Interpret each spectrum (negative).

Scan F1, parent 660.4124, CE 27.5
{"masses": [457.3326, 458.3360, 315.1353, 316.1388, 241.0984, 242.1014, 413.3424, 256.1223], "heights": [1000, 157, 30, 30, 21, 18, 15, 14], "ion": ["C29H45O4-", "", "", "", "", "", "", ""]}
Interpretation: Best ion formula, uncertain: C37H58NO9-. Confidence 0.52.

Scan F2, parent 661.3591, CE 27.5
{"masses": [181.0872, 425.2188, 183.0664, 411.2027, 99.0089, 169.0507, 113.0972, 241.1448, 87.0452, 426.2213, 125.0610, 323.1506, 237.1138, 661.3670, 153.0923, 73.0296, 57.0345, 75.0087], "heights": [1000, 803, 619, 306, 296, 267, 130, 105, 89, 71, 67, 65, 60, 60, 55, 47, 46, 45], "ion": ["C10H13O3-", "C22H33O8-", "C9H11O4-", "C21H31O8-", "C4H3O3-", "C8H9O4-", "C7H13O-", "C13H21O4-", "C4H7O2-", "", "C7H9O2-", "C17H23O6-", "C13H17O4-", "precursor", "C9H13O2-", "C3H5O2-", "C3H5O-", "C2H3O3-"]}
Interpretation: Best ion formula, uncertain: C36H53O11-. Confidence 0.62.

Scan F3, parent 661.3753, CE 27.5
{"masses": [181.0871, 425.2333, 661.3747, 113.0973, 426.2365, 182.0911, 125.0606, 407.2223, 68.9824, 68.9866, 152.0115, 209.0817, 411.2182, 123.0813, 208.0738, 221.0818, 57.0344, 207.0669], "heights": [1000, 801, 329, 99, 98, 49, 42, 37, 29, 26, 23, 23, 23, 22, 20, 20, 18, 18], "ion": ["C10H13O3-", "C26H33O5-", "precursor", "C7H13O-", "", "", "C7H9O2-", "", "", "", "", "", "", "", "", "", "", ""]}
Interpretation: Best ion formula, uncertain: C40H53O8-. Likely class: Benzopyrans. Confidence 0.88.

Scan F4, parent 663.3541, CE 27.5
{"masses": [427.2128, 355.1187, 663.3542, 181.0873, 481.2591, 413.1960, 357.1712, 428.2165, 369.1343, 356.1215, 409.1660, 285.0775, 113.0973, 179.0719, 423.1829, 343.1548, 482.2654, 182.0909], "heights": [1000, 645, 577, 262, 162, 137, 131, 126, 72, 61, 55, 54, 50, 41, 35, 23, 15, 14], "ion": ["C25H31O6-", "C20H19O6-", "precursor", "C10H13O3-", "C29H37O6-", "", "C21H25O5-", "", "C21H21O6-", "", "C24H25O6-", "C16H13O5-", "C7H13O-", "C10H11O3-", "", "", "", ""]}
Interpretation: Likely formula C39H52O9 ([M-H]-, ion C39H51O9-). Likely class: Benzopyrans. Confidence 0.72.
Structure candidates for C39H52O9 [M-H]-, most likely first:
- CC(C)CC(=O)c1c(O)c2c(c3c1OC1(O)C(C(=O)C(C)(C)C(=O)C1(C)C)C3C(C)C)OC1=C(C(=O)C(C)(C)C(=O)C1(C)C)C2C(C)C: 0.20
- not listed: 0.80

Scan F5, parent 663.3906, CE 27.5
{"masses": [663.3903, 147.0453, 132.0219, 121.0297, 191.0351, 176.0116, 149.0246, 150.0325, 69.0454, 648.3638, 453.3375, 133.0307, 471.3489, 165.0558, 177.0190, 93.0347, 148.0166, 160.0166], "heights": [1000, 339, 264, 166, 165, 83, 50, 48, 41, 39, 36, 35, 32, 28, 28, 26, 24, 18], "ion": ["precursor", "C9H7O2-", "", "C7H5O2-", "C10H7O4-", "", "C8H5O3-", "C8H6O3-•", "", "", "C30H45O3-", "", "C30H47O4-", "C9H9O3-", "C9H5O4-", "C6H5O-", "", ""]}
Interpretation: Best ion formula, uncertain: C40H55O8-. Confidence 0.84.

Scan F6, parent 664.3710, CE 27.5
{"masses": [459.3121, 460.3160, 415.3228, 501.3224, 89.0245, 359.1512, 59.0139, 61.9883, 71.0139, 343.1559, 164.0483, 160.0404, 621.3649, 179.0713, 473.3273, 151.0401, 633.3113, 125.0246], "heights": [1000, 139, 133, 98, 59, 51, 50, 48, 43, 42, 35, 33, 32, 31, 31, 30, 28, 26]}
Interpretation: Tentative formulas, best first: C35H54NO11- (score 0.78, explains 89%). Under C35H54NO11-: main product ions: 501.3224 C30H45O6-, 459.3121 C28H43O5-, 415.3228 C27H43O3-, 359.1512 C20H23O6-, 343.1559 C20H23O5-, 89.0245 C3H5O3-, 71.0139 C3H3O2-, 59.0139 C2H3O2-.

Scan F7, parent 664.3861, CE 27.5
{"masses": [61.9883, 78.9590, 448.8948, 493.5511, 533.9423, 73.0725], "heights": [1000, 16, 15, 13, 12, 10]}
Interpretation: Tentative formulas, best first: C39H54NO8- (score 0.62, explains 64%).

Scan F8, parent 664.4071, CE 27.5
{"masses": [59.0138, 179.0562, 89.0245, 71.0139, 101.0246, 113.0244, 119.0351, 221.0670, 503.3393, 161.0459, 69.0366, 85.0297, 73.0294, 143.0355, 125.0244, 95.0138, 131.0349, 61.9882], "heights": [1000, 928, 923, 778, 668, 339, 286, 250, 219, 198, 187, 157, 122, 118, 93, 86, 83, 82], "ion": ["C2H3O2-", "C6H11O6-", "C3H5O3-", "C3H3O2-", "C4H5O3-", "C5H5O3-", "C4H7O4-", "C8H13O7-", "C30H47O6-", "C6H9O5-", "", "C4H5O2-", "C3H5O2-", "C6H7O4-", "C6H5O3-", "C5H3O2-", "C5H7O4-", ""]}
Interpretation: Likely formula C36H59NO10 ([M-H]-, ion C36H58NO10-). Confidence 0.78.

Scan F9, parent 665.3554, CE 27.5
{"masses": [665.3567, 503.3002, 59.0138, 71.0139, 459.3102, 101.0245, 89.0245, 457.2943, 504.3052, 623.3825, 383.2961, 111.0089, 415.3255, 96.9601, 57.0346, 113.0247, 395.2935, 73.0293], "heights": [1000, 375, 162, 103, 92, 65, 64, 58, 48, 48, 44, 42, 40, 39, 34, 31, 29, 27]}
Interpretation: Likely formula C35H54O12 ([M-H]-, ion C35H53O12-).

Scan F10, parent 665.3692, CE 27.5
{"masses": [181.0872, 195.0664, 429.2331, 665.3605, 427.2125, 429.1217, 151.0766, 355.1198, 113.0972, 233.0459, 209.0817, 430.2357, 111.0451, 182.0902, 205.0505, 369.1336, 207.0661, 196.0697], "heights": [1000, 732, 645, 355, 311, 186, 168, 143, 114, 88, 78, 75, 66, 51, 51, 50, 47, 45], "ion": ["C10H13O3-", "C10H11O4-", "", "", "C25H31O6-", "", "C9H11O2-", "C20H19O6-", "C7H13O-", "C12H9O5-", "C11H13O4-", "", "C6H7O2-", "", "C11H9O4-", "C21H21O6-", "C11H11O4-", ""]}
Interpretation: Best ion formula, uncertain: C39H53O9-. Confidence 0.62.

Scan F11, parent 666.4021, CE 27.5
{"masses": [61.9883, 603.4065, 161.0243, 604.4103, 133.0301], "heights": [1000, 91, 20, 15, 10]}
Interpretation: Tentative formulas, best first: C39H56NO8- (score 0.48, explains 93%).

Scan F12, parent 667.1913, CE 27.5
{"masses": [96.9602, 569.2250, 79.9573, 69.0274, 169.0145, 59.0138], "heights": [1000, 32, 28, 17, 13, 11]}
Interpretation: Tentative formulas, best first: C27H39O17S- (score 0.25, explains 92%); C40H31N2O6S- (score 0.13, explains 92%).

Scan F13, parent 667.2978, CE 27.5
{"masses": [667.2965, 152.0116, 108.0219, 109.0298, 153.0196, 505.1868, 61.9883, 315.0727, 59.0138, 445.2951, 300.0278, 161.0246, 71.0138, 463.0873, 607.3830, 85.0296, 123.0455, 271.0250], "heights": [1000, 657, 501, 240, 196, 160, 100, 100, 99, 96, 77, 70, 68, 60, 58, 56, 52, 51], "ion": ["precursor", "C7H4O4-•", "C6H4O2-•", "C6H5O2-", "C7H5O4-", "", "", "C13H15O9-", "C2H3O2-", "C27H41O5-", "C15H8O7-•", "C9H5O3-", "C3H3O2-", "", "", "C4H5O2-", "C7H7O2-", ""]}
Interpretation: Best ion formula, uncertain: C33H47O14-. Confidence 0.56.

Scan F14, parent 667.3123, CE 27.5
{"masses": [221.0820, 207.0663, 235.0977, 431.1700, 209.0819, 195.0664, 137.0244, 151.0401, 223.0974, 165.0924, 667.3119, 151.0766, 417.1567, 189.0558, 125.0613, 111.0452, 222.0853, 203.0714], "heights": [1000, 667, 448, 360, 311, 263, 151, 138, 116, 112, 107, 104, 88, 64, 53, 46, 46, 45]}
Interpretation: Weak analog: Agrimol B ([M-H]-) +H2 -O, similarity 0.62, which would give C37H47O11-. Small ions: 165.0924 C10H13O2-, 125.0613 C7H9O2-.

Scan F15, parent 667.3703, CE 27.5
{"masses": [667.3701, 59.0138, 71.0138, 89.0245, 101.0245, 343.1185, 113.0246, 119.0351, 505.1728, 85.0295, 459.3122, 169.0139, 83.0140, 344.1226, 72.9931, 95.0139, 505.3185, 125.0248], "heights": [1000, 342, 176, 125, 118, 76, 59, 44, 40, 38, 35, 20, 17, 14, 13, 12, 12, 11], "ion": ["precursor", "C2H3O2-", "C3H3O2-", "C3H5O3-", "C4H5O3-", "C19H19O6-", "C5H5O3-", "C4H7O4-", "", "C4H5O2-", "C28H43O5-", "C7H5O5-", "C4H3O2-", "", "", "", "", ""]}
Interpretation: Likely formula C35H56O12 ([M-H]-, ion C35H55O12-). Confidence 0.89.

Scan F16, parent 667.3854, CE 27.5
{"masses": [667.3854, 619.3640, 161.0244, 133.0298, 137.0244, 620.3684, 451.2837, 564.3436, 135.0455, 517.3341, 178.0277, 149.0243, 649.3741, 116.9290, 109.0295, 179.0356, 301.1462, 383.2235], "heights": [1000, 911, 593, 254, 194, 193, 192, 166, 122, 113, 93, 88, 85, 76, 73, 70, 58, 54], "ion": ["precursor", "C38H51O7-", "C9H5O3-", "C8H5O2-", "C7H5O3-", "", "", "", "C8H7O2-", "C34H45O4-", "C9H6O4-•", "C8H5O3-", "C39H53O8-", "", "C6H5O2-", "C9H7O4-", "", "C24H31O4-"]}
Interpretation: Likely formula C39H56O9 ([M-H]-, ion C39H55O9-). Likely class: Prenol lipids. Confidence 0.77.

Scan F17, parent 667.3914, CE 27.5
{"masses": [667.3924, 135.0453, 59.0138, 71.0139, 89.0245, 101.0245, 343.1184, 505.3393, 85.0295, 96.9602, 113.0245, 119.0351, 107.0503, 181.0509, 125.0246, 73.0295, 161.0455, 323.0998], "heights": [1000, 578, 558, 483, 346, 342, 218, 207, 188, 180, 180, 137, 134, 110, 99, 77, 73, 72], "ion": ["precursor", "C8H7O2-", "C2H3O2-", "C3H3O2-", "C3H5O3-", "C4H5O3-", "C19H19O6-", "C26H49O9-", "C4H5O2-", "", "C5H5O3-", "C4H7O4-", "C7H7O-", "C9H9O4-", "C6H5O3-", "C3H5O2-", "C6H9O5-", "C12H19O10-"]}
Interpretation: Best ion formula, uncertain: C32H59O14-.

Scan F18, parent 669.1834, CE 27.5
{"masses": [300.0277, 301.0354, 271.0248, 463.0888, 61.9883, 255.0301, 625.1929, 489.1919, 471.3116, 151.0038, 243.0297, 59.0139, 669.1830, 108.0219, 152.0119, 123.0454, 71.0137, 121.0299], "heights": [1000, 894, 643, 475, 328, 306, 294, 274, 247, 182, 132, 130, 130, 110, 103, 91, 90, 82], "ion": ["C15H8O7-•", "C15H9O7-", "", "C21H19O12-", "", "", "C32H33O13-", "C29H29O7-", "", "", "C13H7O5-", "C2H3O2-", "precursor", "C6H4O2-•", "C7H4O4-•", "C7H7O2-", "C3H3O2-", "C7H5O2-"]}
Interpretation: Best ion formula, uncertain: C33H33O15-. Confidence 0.78.

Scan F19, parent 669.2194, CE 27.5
{"masses": [265.0718, 325.0930, 152.0116, 223.0612, 108.0218, 295.0826, 109.0297, 205.0508, 164.0481, 190.0272, 206.0584, 221.0823, 149.0245, 385.1142, 59.0139, 163.0400, 153.0197, 191.0350], "heights": [1000, 561, 533, 526, 493, 404, 364, 327, 299, 280, 262, 259, 256, 164, 151, 144, 137, 130], "ion": ["C13H13O6-", "C15H17O8-", "C7H4O4-•", "C11H11O5-", "C6H4O2-•", "C14H15O7-", "C6H5O2-", "C11H9O4-", "C9H8O3-•", "C10H6O4-•", "C11H10O4-•", "C12H13O4-", "C8H5O3-", "C17H21O10-", "C2H3O2-", "C9H7O3-", "C7H5O4-", "C10H7O4-"]}
Interpretation: Best ion formula, uncertain: C34H37O14-. Confidence 0.60.

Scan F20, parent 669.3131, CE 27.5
{"masses": [669.3117, 265.0717, 152.0116, 108.0218, 223.0611, 109.0297, 325.0928, 295.0825, 190.0272, 205.0507, 149.0245, 164.0481, 206.0580, 221.0823, 61.9884, 153.0195, 59.0138, 385.1142], "heights": [1000, 848, 656, 647, 518, 476, 454, 350, 291, 285, 265, 254, 240, 239, 234, 233, 180, 180], "ion": ["precursor", "C13H13O6-", "C7H4O4-•", "C6H4O2-•", "C11H11O5-", "C6H5O2-", "C15H17O8-", "C14H15O7-", "C10H6O4-•", "C11H9O4-", "C8H5O3-", "C9H8O3-•", "C11H10O4-•", "C12H13O4-", "", "C7H5O4-", "C2H3O2-", "C17H21O10-"]}
Interpretation: Best ion formula, uncertain: C33H49O14-. Confidence 0.75.

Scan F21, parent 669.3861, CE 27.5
{"masses": [669.3862, 150.0688, 507.3330, 225.0593, 191.0715, 179.1080, 446.3038, 461.3278, 163.0767, 163.0404, 313.0758, 176.0480, 475.1281, 178.0638, 149.0610, 153.0560, 164.0844, 161.0244], "heights": [1000, 413, 291, 198, 132, 126, 104, 98, 89, 86, 85, 81, 66, 60, 56, 52, 51, 44], "ion": ["precursor", "C9H10O2-•", "C29H47O7-", "", "C11H11O3-", "C11H15O2-", "C27H42O5-•", "C28H45O5-", "C10H11O2-", "C9H7O3-", "", "C10H8O3-•", "", "C10H10O3-•", "C9H9O2-", "C8H9O3-", "C10H12O2-•", "C9H5O3-"]}
Interpretation: Best ion formula, uncertain: C35H57O12-. Confidence 0.81.

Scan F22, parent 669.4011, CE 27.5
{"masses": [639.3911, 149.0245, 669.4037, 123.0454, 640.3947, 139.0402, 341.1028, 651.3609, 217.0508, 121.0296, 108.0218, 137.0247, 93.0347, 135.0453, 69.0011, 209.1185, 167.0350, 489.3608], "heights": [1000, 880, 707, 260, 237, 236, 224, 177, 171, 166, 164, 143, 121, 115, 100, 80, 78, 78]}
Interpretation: Tentative formulas, best first: C39H57O9- (score 0.70, explains 86%). Top candidate: [M-H]- of C39H58O9. Under C39H57O9-: peaks explained: 639.3911 C38H55O8-, 489.3608 C30H49O5-, 341.1028 C19H17O6-, 217.0508 C12H9O4-, 209.1185 C12H17O3-, 167.0350 C8H7O4-, 149.0245 C8H5O3-, 139.0402 C7H7O3-, 137.0247 C7H5O3-, 135.0453 C8H7O2-, 123.0454 C7H7O2-, 121.0296 C7H5O2-, 93.0347 C6H5O-. Mass differences fit CH2O to 639.3911.

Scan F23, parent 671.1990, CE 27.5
{"masses": [671.1983, 169.0145, 125.0246, 313.0567, 136.0168, 123.0090, 107.0141, 151.0403, 151.0040, 139.0040, 168.0066, 183.0301, 71.0138, 140.0119, 111.0089, 170.0176, 137.0247, 95.0139], "heights": [1000, 695, 628, 181, 139, 136, 128, 123, 79, 54, 53, 46, 40, 36, 28, 28, 23, 22], "ion": ["precursor", "C7H5O5-", "C6H5O3-", "C13H13O9-", "C7H4O3-•", "", "", "C8H7O3-", "", "", "", "C8H7O5-", "C3H3O2-", "", "C5H3O3-", "", "", ""]}
Interpretation: [M-H]- of C33H36O15; a weak lead is COc1cc(C2OCC3C(c4ccc(OC5OC(COC(=O)c6cc(O)c(O)c(O)c6)C(O)C(O)C5O)c(OC)c4)OCC23)ccc1O or something close to it. Confidence 0.52.
Structure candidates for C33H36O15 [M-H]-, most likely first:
- COc1cc(C2OCC3C(c4ccc(OC5OC(COC(=O)c6cc(O)c(O)c(O)c6)C(O)C(O)C5O)c(OC)c4)OCC23)ccc1O: 0.38
- not listed: 0.62

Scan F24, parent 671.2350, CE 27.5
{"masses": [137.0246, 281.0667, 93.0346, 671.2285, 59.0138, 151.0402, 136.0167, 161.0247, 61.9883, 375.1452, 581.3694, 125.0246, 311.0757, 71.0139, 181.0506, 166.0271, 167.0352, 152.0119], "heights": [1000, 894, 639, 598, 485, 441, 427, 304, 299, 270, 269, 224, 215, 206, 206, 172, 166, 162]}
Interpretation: Small ions: 125.0246 C6H5O3-, 93.0346 C6H5O-, 71.0139 C3H3O2-, 59.0138 C2H3O2-.

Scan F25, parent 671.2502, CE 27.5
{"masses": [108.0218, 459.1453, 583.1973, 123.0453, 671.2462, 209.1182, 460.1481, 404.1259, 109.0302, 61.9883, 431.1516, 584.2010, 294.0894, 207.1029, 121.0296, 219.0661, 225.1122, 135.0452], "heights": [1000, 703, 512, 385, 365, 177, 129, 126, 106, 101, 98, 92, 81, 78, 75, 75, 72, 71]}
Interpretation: Small ions: 123.0453 C7H7O2-, 109.0302 C6H5O2-.

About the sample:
Species named by the depositors: Callistemon rigidus
Instrument: Q Exactive
Project: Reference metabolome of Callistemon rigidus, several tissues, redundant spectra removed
